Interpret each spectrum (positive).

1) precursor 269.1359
TALL (20-100%): 81.070 [C6H9+], 269.136 [C12H22NaO5+ (precursor)]
MEDIUM (5-20%): 67.055 [C5H7+], 83.086 [C6H11+], 91.054 [C7H7+], 93.070 [C7H9+], 107.086 [C8H11+], 149.133 [C11H17+]
SHORT (0-5%): 57.034 [C3H5O+], 69.070 [C5H9+], 79.055 [C6H7+], 95.085 [C7H11+], 97.065 [C6H9O+], 121.102 [C9H13+], 133.101 [C10H13+], 159.117, 195.138 [C12H19O2+ loss of H3NaO3], 245.048
Tentative composition C12H22NaO5+. Another ion of the same compound would help confirm this. RT = 6.6 min

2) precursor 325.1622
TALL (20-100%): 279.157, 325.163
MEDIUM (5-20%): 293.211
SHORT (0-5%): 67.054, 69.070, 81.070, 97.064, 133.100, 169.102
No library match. Ranked ion formulas (unconfirmed): C15H26NaO6+ (80% of fragment height). Losses from the precursor: CH2O2 to 279.157. By mass alone: 169.102 C13H13+, 81.070 C6H9+, 69.070 C5H9+, 67.054 C5H7+. RT = 6.6 min

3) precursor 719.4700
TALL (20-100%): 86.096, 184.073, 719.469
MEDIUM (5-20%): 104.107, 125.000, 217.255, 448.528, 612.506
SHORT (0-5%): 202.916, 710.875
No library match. No formula scored well. By mass alone: 104.107 C5H14NO+, 86.096 C5H12N+. RT = 6.8 min

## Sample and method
Species: Mus musculus
MS platform: Q Exactive
This injection: extract: methanol-water (1:1); method: reverse phase C18, positive ESI, Q Exactive; material: esophagus
Data set: ABX 3D Mouse Plates 1-16
